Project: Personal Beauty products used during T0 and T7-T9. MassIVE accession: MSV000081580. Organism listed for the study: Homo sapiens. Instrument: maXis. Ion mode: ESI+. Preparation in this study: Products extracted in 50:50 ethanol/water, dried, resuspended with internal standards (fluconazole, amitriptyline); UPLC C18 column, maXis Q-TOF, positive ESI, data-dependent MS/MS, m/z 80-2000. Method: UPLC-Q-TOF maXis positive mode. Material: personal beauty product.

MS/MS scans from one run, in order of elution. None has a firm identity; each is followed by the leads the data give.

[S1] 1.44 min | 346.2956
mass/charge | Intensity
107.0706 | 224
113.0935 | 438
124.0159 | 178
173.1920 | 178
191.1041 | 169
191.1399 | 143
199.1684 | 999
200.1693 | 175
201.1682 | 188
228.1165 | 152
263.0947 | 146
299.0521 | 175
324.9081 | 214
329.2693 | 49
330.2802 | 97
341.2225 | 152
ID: Ion formula probably C19H40NO4+. Much of the strong signal is not assigned to this ion.

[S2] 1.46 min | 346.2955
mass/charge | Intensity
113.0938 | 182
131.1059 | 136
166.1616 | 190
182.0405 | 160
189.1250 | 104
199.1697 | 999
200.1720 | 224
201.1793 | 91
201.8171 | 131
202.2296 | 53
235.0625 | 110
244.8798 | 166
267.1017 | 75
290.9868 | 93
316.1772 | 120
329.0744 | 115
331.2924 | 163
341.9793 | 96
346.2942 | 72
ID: Ion formula probably C19H40NO4+. This scan alone may not settle the call. Much of the strong signal is not assigned to this ion.

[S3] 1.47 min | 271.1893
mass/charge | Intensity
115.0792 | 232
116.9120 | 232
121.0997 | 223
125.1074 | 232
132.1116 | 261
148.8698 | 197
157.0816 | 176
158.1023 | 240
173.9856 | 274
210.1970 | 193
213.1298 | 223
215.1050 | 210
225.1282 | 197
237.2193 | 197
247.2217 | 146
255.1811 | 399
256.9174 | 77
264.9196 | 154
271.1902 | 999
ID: By mass alone: 125.1074 C7H13N2+. Formula: undetermined. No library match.

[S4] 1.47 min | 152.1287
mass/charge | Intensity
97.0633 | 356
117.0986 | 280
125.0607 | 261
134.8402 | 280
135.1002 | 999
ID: Ion formula probably C6H18NO3+. Much of the strong signal is not assigned to this ion.

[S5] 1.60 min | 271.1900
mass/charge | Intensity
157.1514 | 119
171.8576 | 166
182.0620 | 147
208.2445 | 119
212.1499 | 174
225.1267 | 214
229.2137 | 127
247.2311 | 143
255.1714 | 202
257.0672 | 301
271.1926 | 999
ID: Ion formula probably C15H27O4+. This ion alone may not settle the call. Much of the strong signal is not assigned to this ion.

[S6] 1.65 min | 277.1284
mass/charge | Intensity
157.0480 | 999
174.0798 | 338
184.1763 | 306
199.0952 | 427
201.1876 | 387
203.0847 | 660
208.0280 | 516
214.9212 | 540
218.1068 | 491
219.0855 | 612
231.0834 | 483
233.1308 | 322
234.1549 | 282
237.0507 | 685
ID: Ion formula probably C12H21O7+. This scan alone may not settle the call. Much of the strong signal is not assigned to this ion.

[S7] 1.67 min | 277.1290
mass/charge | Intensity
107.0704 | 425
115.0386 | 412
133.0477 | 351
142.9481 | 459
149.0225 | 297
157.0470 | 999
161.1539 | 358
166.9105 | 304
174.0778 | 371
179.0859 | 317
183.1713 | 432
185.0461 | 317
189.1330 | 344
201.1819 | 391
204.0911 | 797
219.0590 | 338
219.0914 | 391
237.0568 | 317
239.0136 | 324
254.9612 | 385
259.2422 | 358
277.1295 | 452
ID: Ion formula probably C12H21O7+. Much of the strong signal is not assigned to this ion.

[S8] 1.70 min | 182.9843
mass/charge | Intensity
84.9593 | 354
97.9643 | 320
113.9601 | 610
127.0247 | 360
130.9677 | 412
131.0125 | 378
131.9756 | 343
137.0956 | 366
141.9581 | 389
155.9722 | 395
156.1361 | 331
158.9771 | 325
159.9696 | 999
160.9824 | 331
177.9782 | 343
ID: Reads as inorganic or metal-containing ion. This scan alone may not settle the call.

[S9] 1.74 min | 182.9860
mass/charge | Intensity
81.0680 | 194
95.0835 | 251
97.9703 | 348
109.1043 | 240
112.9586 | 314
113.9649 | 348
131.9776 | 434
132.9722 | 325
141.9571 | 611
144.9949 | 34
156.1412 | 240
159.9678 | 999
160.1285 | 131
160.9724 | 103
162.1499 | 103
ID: Reads as inorganic or metal-containing ion.

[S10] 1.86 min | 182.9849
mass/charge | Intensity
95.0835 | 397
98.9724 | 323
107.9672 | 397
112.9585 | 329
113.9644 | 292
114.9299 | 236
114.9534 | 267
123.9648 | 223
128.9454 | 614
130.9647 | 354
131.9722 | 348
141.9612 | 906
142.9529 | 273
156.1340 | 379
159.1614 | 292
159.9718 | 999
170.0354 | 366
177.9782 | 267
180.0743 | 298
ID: Reads as inorganic or metal-containing ion. This scan alone may not settle the call.

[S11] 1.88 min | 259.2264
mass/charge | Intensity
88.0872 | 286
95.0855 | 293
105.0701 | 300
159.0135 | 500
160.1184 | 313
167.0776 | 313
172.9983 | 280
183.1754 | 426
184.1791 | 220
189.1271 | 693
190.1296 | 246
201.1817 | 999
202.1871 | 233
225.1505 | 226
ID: By mass alone: 88.0872 C3H10N3+. Formula: undetermined. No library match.

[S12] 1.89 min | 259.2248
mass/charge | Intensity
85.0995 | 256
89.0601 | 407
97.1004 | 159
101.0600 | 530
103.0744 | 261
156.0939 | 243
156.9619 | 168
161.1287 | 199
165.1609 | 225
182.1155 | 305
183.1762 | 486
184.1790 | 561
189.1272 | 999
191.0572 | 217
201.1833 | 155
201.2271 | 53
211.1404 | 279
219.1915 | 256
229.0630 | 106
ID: By mass alone: 97.1004 C7H13+. Formula: undetermined. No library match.

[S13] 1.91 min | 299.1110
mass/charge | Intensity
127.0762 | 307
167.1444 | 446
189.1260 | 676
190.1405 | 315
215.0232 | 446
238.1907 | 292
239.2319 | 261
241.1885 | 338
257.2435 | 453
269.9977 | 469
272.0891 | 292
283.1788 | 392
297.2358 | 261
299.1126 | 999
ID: Ion formula probably C12H20NaO7+. This ion alone may not settle the call.

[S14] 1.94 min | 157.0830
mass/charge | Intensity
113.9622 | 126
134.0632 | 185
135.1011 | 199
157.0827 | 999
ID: Ion formula probably C6H14NaO3+. This ion alone may not settle the call.

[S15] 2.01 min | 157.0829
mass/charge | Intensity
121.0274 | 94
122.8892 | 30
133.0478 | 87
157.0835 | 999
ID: Ion formula probably C6H14NaO3+. This ion alone may not settle the call.

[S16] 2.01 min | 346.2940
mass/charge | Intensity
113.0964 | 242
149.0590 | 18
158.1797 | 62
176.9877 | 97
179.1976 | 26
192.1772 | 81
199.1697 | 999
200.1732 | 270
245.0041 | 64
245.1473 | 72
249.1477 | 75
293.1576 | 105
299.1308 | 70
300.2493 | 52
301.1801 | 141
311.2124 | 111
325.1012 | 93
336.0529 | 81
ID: Ranked ion formulas (unconfirmed): C19H40NO4+ (score 0.09, explains 27%). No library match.

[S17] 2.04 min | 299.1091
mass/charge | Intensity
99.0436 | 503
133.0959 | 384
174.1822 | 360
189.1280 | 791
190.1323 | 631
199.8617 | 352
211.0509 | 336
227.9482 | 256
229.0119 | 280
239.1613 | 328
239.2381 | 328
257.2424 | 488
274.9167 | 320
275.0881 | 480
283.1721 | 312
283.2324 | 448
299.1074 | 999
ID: Composition C12H20NaO7+; not identified further. This ion alone may not settle the call. Much of the strong signal is not assigned to this ion.

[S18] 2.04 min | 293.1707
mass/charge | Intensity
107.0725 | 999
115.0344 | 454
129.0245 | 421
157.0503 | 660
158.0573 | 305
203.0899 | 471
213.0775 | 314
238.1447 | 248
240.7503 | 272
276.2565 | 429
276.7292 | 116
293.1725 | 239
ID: Ion formula probably C15H26NaO4+. This ion alone may not settle the call. Much of the strong signal is not assigned to this ion.

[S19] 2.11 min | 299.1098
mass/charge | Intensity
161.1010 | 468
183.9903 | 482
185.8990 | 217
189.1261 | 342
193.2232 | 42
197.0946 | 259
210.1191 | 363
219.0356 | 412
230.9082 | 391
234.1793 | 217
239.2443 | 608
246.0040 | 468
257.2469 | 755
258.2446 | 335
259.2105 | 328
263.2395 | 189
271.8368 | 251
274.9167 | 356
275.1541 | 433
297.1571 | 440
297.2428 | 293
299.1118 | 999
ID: Ion formula probably C12H20NaO7+. This ion alone may not settle the call. Much of the strong signal is not assigned to this ion.

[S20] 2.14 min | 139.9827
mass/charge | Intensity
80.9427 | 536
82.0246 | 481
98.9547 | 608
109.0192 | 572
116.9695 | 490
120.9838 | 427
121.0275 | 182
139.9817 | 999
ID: Reads as inorganic or metal-containing ion. This scan alone may not settle the call.

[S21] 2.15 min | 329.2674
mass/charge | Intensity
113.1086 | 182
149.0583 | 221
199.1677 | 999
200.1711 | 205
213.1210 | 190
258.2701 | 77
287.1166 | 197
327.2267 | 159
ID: By mass alone: 113.1086 C6H13N2+. Ranked ion formulas (unconfirmed): C19H37O4+ (score 0.26, explains 38%). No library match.

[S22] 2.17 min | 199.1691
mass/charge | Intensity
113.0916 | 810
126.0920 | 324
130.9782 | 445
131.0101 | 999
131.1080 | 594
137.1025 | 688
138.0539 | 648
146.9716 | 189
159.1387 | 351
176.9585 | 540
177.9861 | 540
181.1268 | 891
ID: By mass alone: 159.1387 C9H19O2+, 131.1080 C7H15O2+. Formula: undetermined. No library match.
